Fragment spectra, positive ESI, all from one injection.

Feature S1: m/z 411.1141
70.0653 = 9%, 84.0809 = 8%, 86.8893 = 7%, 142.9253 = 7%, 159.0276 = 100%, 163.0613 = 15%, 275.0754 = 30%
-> Formula candidates: C16H19N4O9+ (82% of fragment height). Top candidate: [M+H]+ of C16H18N4O9. Small ions: 84.0809 C5H10N+, 70.0653 C4H8N+. Eluted at 0.4 min.

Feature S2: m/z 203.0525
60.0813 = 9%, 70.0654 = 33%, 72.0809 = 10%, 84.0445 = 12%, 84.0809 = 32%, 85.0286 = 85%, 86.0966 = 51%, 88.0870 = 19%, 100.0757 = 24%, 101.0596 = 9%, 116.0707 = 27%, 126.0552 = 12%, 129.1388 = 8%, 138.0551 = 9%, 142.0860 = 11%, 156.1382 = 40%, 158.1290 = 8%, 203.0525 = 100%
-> Small ions: 138.0551 C7H8NO2+, 126.0552 C6H8NO2+, 101.0596 C5H9O2+, 84.0445 C4H6NO+. Eluted at 0.4 min.

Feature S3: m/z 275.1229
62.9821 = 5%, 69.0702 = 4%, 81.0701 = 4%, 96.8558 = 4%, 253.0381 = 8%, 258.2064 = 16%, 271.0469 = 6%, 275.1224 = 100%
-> Small ions: 81.0701 C6H9+, 69.0702 C5H9+. Eluted at 2.7 min.

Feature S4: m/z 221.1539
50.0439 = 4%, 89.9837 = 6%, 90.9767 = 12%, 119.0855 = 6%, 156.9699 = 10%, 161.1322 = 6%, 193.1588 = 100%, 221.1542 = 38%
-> Ion formula probably C14H21O2+. Confidence 0.58. Eluted at 3.8 min.

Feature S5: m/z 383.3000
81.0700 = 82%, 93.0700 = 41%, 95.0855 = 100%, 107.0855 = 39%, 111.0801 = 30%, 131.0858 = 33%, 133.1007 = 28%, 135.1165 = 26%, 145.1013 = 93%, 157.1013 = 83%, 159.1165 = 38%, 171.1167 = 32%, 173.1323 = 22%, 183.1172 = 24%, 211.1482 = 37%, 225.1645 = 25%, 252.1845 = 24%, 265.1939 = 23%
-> Small ions: 159.1165 C12H15+, 157.1013 C12H13+, 145.1013 C11H13+, 131.0858 C10H11+, 107.0855 C8H11+, 95.0855 C7H11+, 93.0700 C7H9+, 81.0700 C6H9+. Eluted at 3.9 min.

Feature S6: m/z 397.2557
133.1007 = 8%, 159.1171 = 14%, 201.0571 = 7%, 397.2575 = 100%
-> Ion formula probably C20H38NaO6+. Another ion of the same compound would help confirm this. Confidence 0.57. Eluted at 4.1 min.

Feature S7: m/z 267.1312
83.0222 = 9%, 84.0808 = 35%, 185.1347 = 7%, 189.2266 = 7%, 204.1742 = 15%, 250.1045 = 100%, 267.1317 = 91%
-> C11H20N2NaO4+; most likely C11H20N2O4 as [M+Na]+. No structure assigned. Confidence 0.84. Eluted at 4.2 min.
Structure candidates for C11H20N2O4 [M+Na]+, most likely first: 10-(carbamoylamino)-10-oxodecanoic acid, NC(=O)NC(=O)CCCCCCCCC(=O)O, p=0.07; 2-(carbamoylcarbamoyl)-2-ethyl-3-methylhexanoic acid, CCCC(C)C(CC)(C(=O)O)C(=O)NC(N)=O, p=0.04; not listed, p=0.89

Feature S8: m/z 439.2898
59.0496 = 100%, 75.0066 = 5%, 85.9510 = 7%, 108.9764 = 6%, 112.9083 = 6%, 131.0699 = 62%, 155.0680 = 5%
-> Ion formula probably C21H43O9+. Confidence 0.52. Eluted at 4.3 min.
Structure candidates for C21H42O9 [M+H]+, most likely first: CC(O)COC(C)COC(C)COC(C)COC(C)COC(C)COC(C)C(=O)O (in silico), p=0.12; not listed, p=0.88

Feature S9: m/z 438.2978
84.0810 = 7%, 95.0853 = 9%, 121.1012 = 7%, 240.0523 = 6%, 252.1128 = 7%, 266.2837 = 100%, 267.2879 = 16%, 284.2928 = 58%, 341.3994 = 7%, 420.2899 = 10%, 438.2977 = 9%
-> Probably LPE O-16:1, C21H44NO6P, as [M+H]+. Confidence 0.89. Eluted at 6.4 min.

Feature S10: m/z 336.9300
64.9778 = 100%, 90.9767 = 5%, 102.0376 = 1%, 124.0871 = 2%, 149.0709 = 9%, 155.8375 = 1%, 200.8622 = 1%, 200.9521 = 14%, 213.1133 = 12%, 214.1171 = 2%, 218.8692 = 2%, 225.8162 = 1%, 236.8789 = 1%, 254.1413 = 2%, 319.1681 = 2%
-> Reads as inorganic or metal-containing ion. Confidence 0.80. Eluted at 11.8 min.

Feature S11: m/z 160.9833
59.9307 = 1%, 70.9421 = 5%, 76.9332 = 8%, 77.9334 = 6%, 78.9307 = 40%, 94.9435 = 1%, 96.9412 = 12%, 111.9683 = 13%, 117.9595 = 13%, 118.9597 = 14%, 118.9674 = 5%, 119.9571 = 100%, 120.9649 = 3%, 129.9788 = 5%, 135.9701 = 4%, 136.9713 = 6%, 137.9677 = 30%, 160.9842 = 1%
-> Reads as inorganic or metal-containing ion. Confidence 0.80. Eluted at 11.9 min.

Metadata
Organism: Rattus
Acquired on: Q Exactive
Preparation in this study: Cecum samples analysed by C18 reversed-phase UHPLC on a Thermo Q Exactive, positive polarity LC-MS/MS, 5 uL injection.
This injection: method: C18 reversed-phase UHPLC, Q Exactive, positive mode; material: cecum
Dataset: SEED - Rat Cecum
Accession: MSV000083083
